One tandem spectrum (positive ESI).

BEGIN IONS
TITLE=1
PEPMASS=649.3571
187.1485 12 C14H19+
199.1422 8
203.1422 13 C14H19O+
409.3059 8
427.3142 8
455.3226 21
456.3231 13 C29H44O4+•
473.3260 100 C29H45O5+
474.3262 14
475.3418 8 C29H47O5+
END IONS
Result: Ion formula probably C35H53O11+. Estimated probability 0.80. Elutes at 239 s.

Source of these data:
Source given for the study: animalia
Acquired on: maXis
Preparation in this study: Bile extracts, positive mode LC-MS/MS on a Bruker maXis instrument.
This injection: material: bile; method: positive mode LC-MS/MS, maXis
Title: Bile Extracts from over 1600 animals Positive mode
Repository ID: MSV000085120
